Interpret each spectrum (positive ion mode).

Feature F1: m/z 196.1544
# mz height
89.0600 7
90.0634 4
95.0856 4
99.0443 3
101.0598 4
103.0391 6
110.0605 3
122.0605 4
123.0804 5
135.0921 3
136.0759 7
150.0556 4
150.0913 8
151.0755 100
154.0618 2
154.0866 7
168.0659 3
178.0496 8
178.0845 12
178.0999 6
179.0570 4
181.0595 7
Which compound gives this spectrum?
Ion formula probably C8H22NO4+. This scan alone may not settle the call. Retention 1.1 min.

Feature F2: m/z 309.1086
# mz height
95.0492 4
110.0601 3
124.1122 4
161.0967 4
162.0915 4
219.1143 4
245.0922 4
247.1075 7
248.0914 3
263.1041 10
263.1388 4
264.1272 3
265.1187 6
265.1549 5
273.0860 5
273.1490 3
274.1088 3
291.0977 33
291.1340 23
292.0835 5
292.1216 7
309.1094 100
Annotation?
Likely formula C14H16N2O6 ([M+H]+, ion C14H17N2O6+). Retention 0.8 min.

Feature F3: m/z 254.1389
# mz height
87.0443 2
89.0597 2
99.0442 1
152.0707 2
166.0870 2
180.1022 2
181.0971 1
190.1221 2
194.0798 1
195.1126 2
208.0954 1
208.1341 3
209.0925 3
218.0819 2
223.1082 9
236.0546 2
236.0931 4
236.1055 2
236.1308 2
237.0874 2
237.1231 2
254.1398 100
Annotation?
The ion is C13H20NO4+. This ion alone may not settle the call. Retention 1.0 min.

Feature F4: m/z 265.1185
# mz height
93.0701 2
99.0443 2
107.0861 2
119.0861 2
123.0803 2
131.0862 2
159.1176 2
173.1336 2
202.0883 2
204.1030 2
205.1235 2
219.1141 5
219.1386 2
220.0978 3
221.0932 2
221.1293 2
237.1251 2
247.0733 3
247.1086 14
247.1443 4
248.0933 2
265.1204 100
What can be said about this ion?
Losses from the precursor: NH3 to 248.0933, H2O to 247.1086, CH3NO to 220.0978, CH2O2 to 219.1141. Low-mass fragments fit 123.0803 C8H11O+, 119.0861 C9H11+, 107.0861 C8H11+, 99.0443 C5H7O2+, 93.0701 C7H9+. No formula scored well. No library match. Retention 1.1 min.

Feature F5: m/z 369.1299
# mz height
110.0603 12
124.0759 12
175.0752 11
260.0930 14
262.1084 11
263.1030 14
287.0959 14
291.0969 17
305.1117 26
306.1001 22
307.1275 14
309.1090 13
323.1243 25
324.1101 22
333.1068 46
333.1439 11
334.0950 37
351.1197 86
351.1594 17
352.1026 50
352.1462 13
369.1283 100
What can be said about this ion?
Losses from the precursor: NH3 to 352.1026, H2O to 351.1197, CH2O2 to 323.1243, C2H4O2 to 309.1090. Low-mass fragments fit 124.0759 C7H10NO+, 110.0603 C6H8NO+. No formula scored well. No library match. Retention 0.7 min.

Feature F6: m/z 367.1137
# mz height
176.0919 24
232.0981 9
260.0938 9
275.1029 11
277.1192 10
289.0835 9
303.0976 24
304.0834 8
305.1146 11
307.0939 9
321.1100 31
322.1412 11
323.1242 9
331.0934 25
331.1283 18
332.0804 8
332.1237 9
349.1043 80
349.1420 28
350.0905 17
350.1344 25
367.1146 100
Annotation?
The ion is C16H19N2O8+. Retention 1.0 min.

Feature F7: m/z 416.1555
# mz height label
227.1079 23
243.1016 28 C15H15O3+ loss of C3H11NO7
245.0811 24
271.0970 35 C16H15O4+ loss of C2H11NO6
275.0919 22 C15H15O5+ loss of C3H11NO5
289.0714 27 C15H13O6+ loss of C3H13NO4
289.1072 38 C16H17O5+ loss of C2H9NO5
299.0914 29 C17H15O5+ loss of CH11NO5
307.0813 26 C15H15O7+ loss of C3H11NO3
317.0657 33 C16H13O7+ loss of C2H13NO3
317.1026 62 C17H17O6+ loss of CH9NO4
335.0764 54 C16H15O8+ loss of C2H11NO2
335.1134 71 C17H19O7+ loss of CH7NO3
345.0974 40 C18H17O7+ loss of H9NO3
353.0849 36
353.1273 39
363.0702 33
363.1081 99 C18H19O8+ loss of 2 H2O + NH3
381.0822 100
381.1194 94 C18H21O9+ loss of H2O + NH3
399.0844 45
399.1401 44
Identity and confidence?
Likely formula C18H22O10 ([M+NH4]+, ion C18H26NO10+). Confidence 0.99. Retention 0.7 min.

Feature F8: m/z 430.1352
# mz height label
213.0910 16 C14H13O2+
243.1016 17 C15H15O3+ loss of C3H9NO8
257.0813 17 C15H13O4+ loss of C3H11NO7
259.0974 19 C15H15O4+ loss of C3H9NO7
275.0920 16 C15H15O5+ loss of C3H9NO6
285.0759 29 C16H13O5+ loss of C2H11NO6
285.1128 22 C17H17O4+ loss of CH7NO7
303.0872 33 C16H15O6+ loss of C2H9NO5
313.1080 21
321.0983 17
331.0814 50 C17H15O7+ loss of CH9NO4
331.1187 38
349.0927 62 C17H17O8+ loss of CH7NO3
349.1292 25
359.0761 24 C18H15O8+ loss of H9NO3
359.1151 35
367.1038 39 C17H19O9+ loss of CH5NO2
377.0865 59 C18H17O9+ loss of 2 H2O + NH3
377.1249 45
395.0959 100
395.1370 26
413.1081 41 C18H21O11+ loss of NH3
Annotation?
Likely formula C18H20O11 ([M+NH4]+, ion C18H24NO11+). Confidence 0.96. Retention 0.7 min.

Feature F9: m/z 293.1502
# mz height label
95.0493 2 C6H7O+ loss of C9H14N2O3
99.0441 2 C5H7O2+ loss of C10H14N2O2
114.0914 5 C6H12NO+ loss of C9H9NO3
136.0756 2 C8H10NO+ loss of C7H11NO3
138.0553 2 C7H8NO2+ loss of C8H13NO2
152.0819 5
204.1024 2 C12H14NO2+ loss of C3H7NO2
229.0977 2 C13H13N2O2+ loss of C2H8O2
229.1341 2 C14H17N2O+ loss of CH2O2 + H2O
230.0807 2 C13H12NO3+ loss of C2H9NO
231.1143 3
231.1492 2 C14H19N2O+ loss of CH2O3
247.1080 5 C13H15N2O3+ loss of C2H6O
247.1457 4
248.0920 2 C13H14NO4+ loss of C2H7N
249.1234 3 C13H17N2O3+ loss of C2H4O
249.1614 2
257.0924 2
261.1240 3 C14H17N2O3+ loss of CH4O
275.1032 12
275.1394 21 C15H19N2O3+ loss of H2O
293.1512 100 C15H21N2O4+ precursor
Best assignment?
Ion formula probably C15H21N2O4+. Confidence 0.57. Retention 0.7 min.

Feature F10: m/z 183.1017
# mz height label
81.0701 10 C6H9+ loss of C4H6O3
90.9477 8
93.0699 20 C7H9+ loss of C3H6O3
95.0491 8 C6H7O+ loss of C4H8O2
95.0856 24 C7H11+ loss of C3H4O3
97.0649 18 C6H9O+ loss of C4H6O2
99.0441 20 C5H7O2+ loss of C5H8O
109.1013 13 C8H13+ loss of C2H2O3
113.9638 100
119.0855 15 C9H11+ loss of CH2O2 + H2O
123.0805 39 C8H11O+ loss of C2H4O2
125.0598 42 C7H9O2+ loss of C3H6O
131.9743 39
137.0599 8 C8H9O2+ loss of C2H6O
137.0961 36 C9H13O+ loss of CH2O2
141.0660 8
141.9588 17
147.0804 13 C10H11O+ loss of 2 H2O
155.1067 12 C9H15O2+ loss of CO
159.9694 18
165.0911 46 C10H13O2+ loss of H2O
183.1016 21 C10H15O3+ precursor
What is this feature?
Likely formula C10H14O3 ([M+H]+, ion C10H15O3+). Confidence 0.78. Retention 0.9 min.

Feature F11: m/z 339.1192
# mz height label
152.0710 5 C8H10NO2+ loss of C7H9NO5
190.0863 5 C11H12NO2+ loss of C4H7NO5
191.0698 5 C11H11O3+ loss of C4H8N2O4
231.1124 5 C13H15N2O2+ loss of C2H4O5
232.0977 6 C13H14NO3+ loss of C2H5NO4
275.1029 14 C14H15N2O4+ loss of CH2O2 + H2O
275.1381 7
276.0876 5 C14H14NO5+ loss of CH5NO2
277.1189 10 C14H17N2O4+ loss of CH2O3
279.0981 7 C13H15N2O5+ loss of C2H4O2
293.1137 19 C14H17N2O5+ loss of CH2O2
293.1499 5
294.0995 5
303.0975 17 C15H15N2O5+ loss of 2 H2O
303.1333 12
304.0837 5
321.0713 5
321.1090 54 C15H17N2O6+ loss of H2O
321.1454 13
322.0974 13
322.1422 10
339.1194 100 C15H19N2O7+ precursor
What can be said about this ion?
Likely formula C15H18N2O7 ([M+H]+, ion C15H19N2O7+). Confidence 0.86. Retention 1.0 min.

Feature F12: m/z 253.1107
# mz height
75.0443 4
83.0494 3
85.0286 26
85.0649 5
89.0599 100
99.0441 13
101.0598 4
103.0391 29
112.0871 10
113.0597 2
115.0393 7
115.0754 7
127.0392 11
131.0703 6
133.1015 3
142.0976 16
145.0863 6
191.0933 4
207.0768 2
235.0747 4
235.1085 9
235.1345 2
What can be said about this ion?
Low-mass fragments fit 145.0863 C7H13O3+, 142.0976 C6H12N3O+, 131.0703 C6H11O3+, 115.0754 C6H11O2+, 112.0871 C5H10N3+, 103.0391 C4H7O3+, 89.0599 C4H9O2+. Commonly read as 89.0599 (polyethylene glycol unit), though other structures fit. Ranked ion formulas (unconfirmed): C10H21O5S+ 0.15. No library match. Retention 0.9 min.

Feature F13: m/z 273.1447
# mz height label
86.0603 2 C4H8NO+ loss of C8H13NO4
88.0871 2
95.0493 2 C6H7O+ loss of C6H14N2O4
98.0602 2 C5H8NO+ loss of C7H13NO4
110.0601 2 C6H8NO+ loss of C6H13NO4
112.0757 2 C6H10NO+ loss of C6H11NO4
121.0651 2 C8H9O+ loss of C4H12N2O4
140.0706 2 C7H10NO2+ loss of C5H11NO3
152.0708 2 C8H10NO2+ loss of C4H11NO3
166.0863 9 C9H12NO2+ loss of C3H9NO3
186.0764 2 C8H12NO4+ loss of C4H9NO
194.0811 2 C10H12NO3+ loss of C2H9NO2
212.0911 4 C10H14NO4+ loss of C2H7NO
213.0885 2
214.1067 4 C10H16NO4+ loss of C2H5NO
227.1050 2
227.1393 6 C11H19N2O3+ loss of CH2O2
229.0977 2
231.0993 2
255.0968 5
255.1354 8
273.1459 100 C12H21N2O5+ precursor
Best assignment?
Ion formula probably C12H21N2O5+. Confidence 0.72. Retention 0.9 min.

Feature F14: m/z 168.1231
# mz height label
89.0598 100 C4H9O2+ (piece *CCOCCO)
107.0704 6 C4H11O3+ (piece *OCCOCCO)
126.0551 8
133.0860 12 C6H13O3+ loss of H2O + NH3
140.0707 2
150.0551 2
151.0966 55 C6H15O4+ loss of NH3
Identity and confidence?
[M+NH4]+ of C6H14O4, probably Triethylene glycol, OCCOCCOCCO. Confidence 0.81. Retention 1.1 min.
Possible structures for C6H14O4 [M+NH4]+ (probability): Triethylene glycol, OCCOCCOCCO (0.81); none of these (0.19)

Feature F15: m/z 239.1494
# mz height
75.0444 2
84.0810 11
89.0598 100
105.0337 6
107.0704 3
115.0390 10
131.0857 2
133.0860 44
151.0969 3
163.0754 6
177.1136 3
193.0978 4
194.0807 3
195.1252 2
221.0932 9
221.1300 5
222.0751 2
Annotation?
Low-mass fragments fit 133.0860 C6H13O3+, 89.0598 C4H9O2+, 84.0810 C5H10N+. Commonly read as 133.0860 (polyethylene glycol unit), 89.0598 (polyethylene glycol unit), though other structures fit. No formula scored well. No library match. Retention 0.7 min.

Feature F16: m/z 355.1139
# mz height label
168.0658 6 C8H10NO3+ loss of C7H9NO5
247.1109 10
248.0934 8
265.1194 6 C13H17N2O4+ loss of C2H2O4
273.0856 6
274.0715 6 C14H12NO5+ loss of CH7NO3
275.1025 13 C14H15N2O4+ loss of CH4O4
291.0970 17 C14H15N2O5+ loss of CH2O2 + H2O
292.0794 8
293.1139 11 C14H17N2O5+ loss of CH2O3
295.0931 6 C13H15N2O6+ loss of C2H4O2
309.1084 18 C14H17N2O6+ loss of CH2O2
310.1376 6
319.0927 30 C15H15N2O6+ loss of 2 H2O
319.1291 8
320.0782 9
320.1183 6
337.1035 89 C15H17N2O7+ loss of H2O
337.1400 23
338.0860 16
338.1292 14
355.1138 100 C15H19N2O8+ precursor
Identity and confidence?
Likely formula C15H18N2O8 ([M+H]+, ion C15H19N2O8+). Confidence 0.88. Retention 1.0 min.

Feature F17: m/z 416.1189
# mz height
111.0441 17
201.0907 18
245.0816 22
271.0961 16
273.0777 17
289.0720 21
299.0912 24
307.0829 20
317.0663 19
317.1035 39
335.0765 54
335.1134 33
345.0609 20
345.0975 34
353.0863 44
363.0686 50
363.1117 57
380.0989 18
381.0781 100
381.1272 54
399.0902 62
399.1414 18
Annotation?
Likely formula C17H18O11 ([M+NH4]+, ion C17H22NO11+). Retention 1.1 min.

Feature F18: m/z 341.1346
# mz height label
110.0604 6 C6H8NO+
206.0816 4 C11H12NO3+ loss of C4H9NO4
233.0930 4 C12H13N2O3+ loss of C3H8O4
234.0764 5 C12H12NO4+ loss of C3H9NO3
251.1027 4 C12H15N2O4+ loss of C3H6O3
260.0920 4 C14H14NO4+ loss of CH7NO3
263.1035 4 C13H15N2O4+ loss of C2H6O3
277.0815 6 C13H13N2O5+ loss of C2H8O2
277.1184 11 C14H17N2O4+ loss of CH2O2 + H2O
278.0674 4
278.1056 6
287.1019 5 C15H15N2O4+ loss of 3 H2O
295.0933 10 C13H15N2O6+ loss of C2H6O
295.1304 9
296.1165 5
305.0765 5
305.1132 15 C15H17N2O5+ loss of 2 H2O
306.0999 6
323.0873 19
323.1245 32 C15H19N2O6+ loss of H2O
324.1133 16
341.1361 100 C15H21N2O7+ precursor
What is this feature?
Likely formula C15H20N2O7 ([M+H]+, ion C15H21N2O7+). Confidence 0.87. Retention 1.0 min.

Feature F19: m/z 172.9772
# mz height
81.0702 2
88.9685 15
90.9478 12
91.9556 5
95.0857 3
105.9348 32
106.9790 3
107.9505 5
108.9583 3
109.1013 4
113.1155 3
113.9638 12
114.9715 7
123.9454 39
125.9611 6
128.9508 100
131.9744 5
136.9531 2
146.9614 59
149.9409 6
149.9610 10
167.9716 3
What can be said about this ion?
Reads as inorganic or metal-containing ion. Confidence 0.80. Retention 0.8 min.

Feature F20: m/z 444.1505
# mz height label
257.0811 28
271.0959 23 C16H15O4+ loss of C3H11NO7
299.0920 25 C17H15O5+ loss of C2H11NO6
299.1276 19 C18H19O4+ loss of CH7NO7
317.0655 19 C16H13O7+ loss of C3H13NO4
317.1025 40 C17H17O6+ loss of C2H9NO5
327.0870 20 C18H15O6+ loss of CH11NO5
345.0606 21 C17H13O8+ loss of C2H13NO3
345.0974 67 C18H17O7+ loss of CH9NO4
345.1345 18
363.0706 36 C17H15O9+ loss of C2H11NO2
363.1077 60 C18H19O8+ loss of CH7NO3
373.0913 43 C19H17O8+ loss of H9NO3
373.1298 18
381.0817 25 C17H17O10+ loss of C2H9NO
381.1238 33
391.0639 22
391.1033 94 C19H19O9+ loss of 2 H2O + NH3
409.0747 50
409.1198 100
427.0819 18
427.1328 41
Best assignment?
Likely formula C19H22O11 ([M+NH4]+, ion C19H26NO11+). This scan alone may not settle the call. Confidence 0.92. Retention 0.8 min.

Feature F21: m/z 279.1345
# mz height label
95.0493 2 C6H7O+ loss of C8H12N2O3
147.0917 6 C9H11N2+ loss of C5H8O4
149.0238 3 C8H5O3+ loss of C6H14N2O
163.0868 9 C9H11N2O+ loss of C5H8O3
216.1022 1 C13H14NO2+ loss of CH5NO2
217.0997 2
217.1353 2
219.1155 2
233.0937 3
233.1290 4 C13H17N2O2+ loss of CH2O2
234.1134 2 C13H16NO3+ loss of CH3NO
235.1081 2 C12H15N2O3+ loss of C2H4O
235.1430 3
243.1136 3 C14H15N2O2+ loss of 2 H2O
244.0974 1 C14H14NO3+ loss of H2O + NH3
247.1082 7 C13H15N2O3+ loss of CH4O
261.0876 6
261.1239 15 C14H17N2O3+ loss of H2O
261.1601 2
262.0731 1
262.1053 3
279.1356 100 C14H19N2O4+ precursor
What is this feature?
Likely formula C14H18N2O4 ([M+H]+, ion C14H19N2O4+). Confidence 0.85. Retention 0.7 min.

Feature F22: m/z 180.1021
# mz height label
85.0285 1 C4H5O2+ loss of C6H9N
91.0544 1 C7H7+ loss of C3H7NO2
99.0440 1 C5H7O2+ loss of C5H7N
106.0649 1 C7H8N+ loss of C3H6O2
120.0810 2 C8H10N+ loss of C2H4O2
120.8785 3
121.0647 2 C8H9O+ loss of C2H5NO
121.0888 6 C8H11N+•
134.0598 1 C8H8NO+ loss of C2H6O
134.0968 3 C9H12N+ loss of CH2O2
136.0755 2 C8H10NO+ loss of C2H4O
138.0552 1 C7H8NO2+ loss of C3H6
138.0912 1 C8H12NO+ loss of C2H2O
145.1017 1
152.0710 3 C8H10NO2+ loss of C2H4
152.1066 2 C9H14NO+ loss of CO
153.0657 1
157.0106 10
162.0550 2
162.0907 5 C10H12NO+ loss of H2O
163.1118 1
180.1018 100 C10H14NO2+ precursor
Which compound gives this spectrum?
Likely formula C10H13NO2 ([M+H]+, ion C10H14NO2+). Confidence 0.85. Retention 0.8 min.

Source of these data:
Source given for the study: environmental samples
Instrument: Q Exactive
Study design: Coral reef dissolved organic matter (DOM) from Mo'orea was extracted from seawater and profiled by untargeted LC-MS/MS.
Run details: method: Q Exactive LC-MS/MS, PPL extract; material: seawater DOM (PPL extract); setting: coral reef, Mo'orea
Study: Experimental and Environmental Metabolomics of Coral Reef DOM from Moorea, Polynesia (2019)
